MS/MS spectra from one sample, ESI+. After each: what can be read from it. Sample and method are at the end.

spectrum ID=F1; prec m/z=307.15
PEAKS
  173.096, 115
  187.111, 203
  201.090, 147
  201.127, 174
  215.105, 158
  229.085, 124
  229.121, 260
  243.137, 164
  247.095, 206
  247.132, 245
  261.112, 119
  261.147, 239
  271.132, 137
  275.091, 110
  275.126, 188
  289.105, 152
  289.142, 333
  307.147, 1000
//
Formula: undetermined. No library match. Retention time: 371 s.

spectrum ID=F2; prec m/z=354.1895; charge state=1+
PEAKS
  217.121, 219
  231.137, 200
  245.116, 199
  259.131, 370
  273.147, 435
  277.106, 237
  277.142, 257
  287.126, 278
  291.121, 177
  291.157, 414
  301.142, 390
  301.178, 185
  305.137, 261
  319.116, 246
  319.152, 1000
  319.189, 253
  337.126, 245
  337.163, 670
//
Formula: undetermined. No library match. Retention time: 376 s.

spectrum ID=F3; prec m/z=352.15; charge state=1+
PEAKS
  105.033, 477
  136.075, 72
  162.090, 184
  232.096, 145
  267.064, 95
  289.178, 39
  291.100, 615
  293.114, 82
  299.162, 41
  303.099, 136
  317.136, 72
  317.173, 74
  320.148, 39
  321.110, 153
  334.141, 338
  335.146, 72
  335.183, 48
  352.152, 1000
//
By mass alone: 136.075 C8H10NO+. Formula: undetermined. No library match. Retention time: 400 s.

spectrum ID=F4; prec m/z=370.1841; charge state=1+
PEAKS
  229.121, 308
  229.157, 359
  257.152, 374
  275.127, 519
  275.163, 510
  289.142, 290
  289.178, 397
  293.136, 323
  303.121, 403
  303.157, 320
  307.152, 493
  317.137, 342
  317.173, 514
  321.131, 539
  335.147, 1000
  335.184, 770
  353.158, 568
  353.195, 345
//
Formula: undetermined. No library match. Retention time: 411 s.

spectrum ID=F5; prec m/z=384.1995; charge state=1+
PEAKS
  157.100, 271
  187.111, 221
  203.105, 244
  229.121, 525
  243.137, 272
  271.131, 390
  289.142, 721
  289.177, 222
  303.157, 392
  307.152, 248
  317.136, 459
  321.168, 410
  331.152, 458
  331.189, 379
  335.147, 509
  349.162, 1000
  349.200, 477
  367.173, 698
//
By mass alone: 157.100 C12H13+. Formula: undetermined. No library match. Retention time: 415 s.

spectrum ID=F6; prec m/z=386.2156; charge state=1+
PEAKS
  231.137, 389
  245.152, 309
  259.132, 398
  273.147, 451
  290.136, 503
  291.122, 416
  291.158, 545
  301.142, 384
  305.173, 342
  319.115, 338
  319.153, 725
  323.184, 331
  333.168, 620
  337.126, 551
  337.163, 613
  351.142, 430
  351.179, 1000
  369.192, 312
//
Formula: undetermined. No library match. Retention time: 435 s.

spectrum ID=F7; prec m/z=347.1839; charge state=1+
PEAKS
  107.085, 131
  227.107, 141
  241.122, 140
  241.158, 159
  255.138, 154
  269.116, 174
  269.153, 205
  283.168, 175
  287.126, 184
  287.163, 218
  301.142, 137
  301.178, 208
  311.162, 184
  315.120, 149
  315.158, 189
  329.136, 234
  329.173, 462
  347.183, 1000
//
By mass alone: 107.085 C8H11+. Formula: undetermined. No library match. Retention time: 447 s.

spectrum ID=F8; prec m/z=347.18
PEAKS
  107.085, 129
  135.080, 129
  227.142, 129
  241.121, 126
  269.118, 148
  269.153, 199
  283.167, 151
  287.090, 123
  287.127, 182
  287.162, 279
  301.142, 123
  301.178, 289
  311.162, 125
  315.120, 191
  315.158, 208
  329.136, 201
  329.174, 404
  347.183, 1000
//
By mass alone: 135.080 C9H11O+, 107.085 C8H11+. Formula: undetermined. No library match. Retention time: 466 s.

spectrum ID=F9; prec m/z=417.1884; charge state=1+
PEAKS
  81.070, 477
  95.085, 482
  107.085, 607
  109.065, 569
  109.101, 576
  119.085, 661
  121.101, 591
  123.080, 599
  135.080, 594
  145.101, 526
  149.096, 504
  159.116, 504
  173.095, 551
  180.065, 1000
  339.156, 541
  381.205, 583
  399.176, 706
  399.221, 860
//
By mass alone: 159.116 C12H15+, 149.096 C10H13O+, 145.101 C11H13+, 135.080 C9H11O+, 123.080 C8H11O+, 121.101 C9H13+, 119.085 C9H11+, 109.101 C8H13+, 109.065 C7H9O+, 107.085 C8H11+, 95.085 C7H11+, 81.070 C6H9+. Formula: undetermined. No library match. Retention time: 472 s.

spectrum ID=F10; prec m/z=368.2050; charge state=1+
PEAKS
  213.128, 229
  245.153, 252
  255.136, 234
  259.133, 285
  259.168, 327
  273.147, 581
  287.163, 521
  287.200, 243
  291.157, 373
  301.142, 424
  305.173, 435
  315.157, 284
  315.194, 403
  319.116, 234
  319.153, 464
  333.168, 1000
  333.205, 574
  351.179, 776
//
Formula: undetermined. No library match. Retention time: 473 s.

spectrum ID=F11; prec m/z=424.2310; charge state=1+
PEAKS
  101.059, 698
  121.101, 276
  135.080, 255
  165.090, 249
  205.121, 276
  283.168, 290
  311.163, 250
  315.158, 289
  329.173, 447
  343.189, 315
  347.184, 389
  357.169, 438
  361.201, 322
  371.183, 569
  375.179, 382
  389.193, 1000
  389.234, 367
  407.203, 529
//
By mass alone: 165.090 C10H13O2+, 135.080 C9H11O+, 121.101 C9H13+, 101.059 C5H9O2+. Formula: undetermined. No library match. Retention time: 495 s.

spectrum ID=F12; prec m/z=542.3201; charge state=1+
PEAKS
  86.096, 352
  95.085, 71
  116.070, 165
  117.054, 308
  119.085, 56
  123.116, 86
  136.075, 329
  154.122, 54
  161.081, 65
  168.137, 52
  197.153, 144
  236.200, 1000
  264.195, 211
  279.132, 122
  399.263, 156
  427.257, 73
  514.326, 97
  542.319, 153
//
By mass alone: 168.137 C10H18NO+, 154.122 C9H16NO+, 136.075 C8H10NO+, 123.116 C9H15+, 119.085 C9H11+, 117.054 C5H9O3+, 116.070 C5H10NO2+, 95.085 C7H11+, 86.096 C5H12N+. Commonly read as 136.075 (tyrosine immonium), 86.096 (leucine or isoleucine immonium), though other structures fit. Formula: undetermined. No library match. Retention time: 496 s.

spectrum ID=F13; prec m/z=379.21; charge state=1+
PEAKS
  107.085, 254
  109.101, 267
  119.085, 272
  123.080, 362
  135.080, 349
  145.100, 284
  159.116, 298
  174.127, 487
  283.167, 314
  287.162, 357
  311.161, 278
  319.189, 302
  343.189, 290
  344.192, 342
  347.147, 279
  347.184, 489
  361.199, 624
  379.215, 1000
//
By mass alone: 174.127 C12H16N+, 159.116 C12H15+, 145.100 C11H13+, 135.080 C9H11O+, 123.080 C8H11O+, 119.085 C9H11+, 109.101 C8H13+, 107.085 C8H11+. Formula: undetermined. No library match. Retention time: 507 s.

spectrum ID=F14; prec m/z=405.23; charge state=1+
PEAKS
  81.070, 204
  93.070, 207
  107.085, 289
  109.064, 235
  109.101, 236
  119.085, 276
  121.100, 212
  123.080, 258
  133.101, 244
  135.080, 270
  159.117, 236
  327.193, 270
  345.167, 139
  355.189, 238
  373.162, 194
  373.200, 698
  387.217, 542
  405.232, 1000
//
By mass alone: 159.117 C12H15+, 135.080 C9H11O+, 133.101 C10H13+, 123.080 C8H11O+, 121.100 C9H13+, 119.085 C9H11+, 109.101 C8H13+, 109.064 C7H9O+, 107.085 C8H11+, 93.070 C7H9+, 81.070 C6H9+. Formula: undetermined. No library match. Retention time: 510 s.

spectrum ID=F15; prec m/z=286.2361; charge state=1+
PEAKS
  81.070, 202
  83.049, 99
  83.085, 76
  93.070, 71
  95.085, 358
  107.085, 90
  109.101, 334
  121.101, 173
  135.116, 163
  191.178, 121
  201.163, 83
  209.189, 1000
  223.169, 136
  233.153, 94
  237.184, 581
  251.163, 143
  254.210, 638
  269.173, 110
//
By mass alone: 109.101 C8H13+, 95.085 C7H11+, 83.085 C6H11+, 83.049 C5H7O+, 81.070 C6H9+. Formula: undetermined. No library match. Retention time: 517 s.

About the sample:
Source given for the study: environmental samples
Instrument: Q Exactive
Method: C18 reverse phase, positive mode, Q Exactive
Extract: solid phase extraction (PPL), methanol
Material: soil dissolved organic matter
Title: Soil DOM
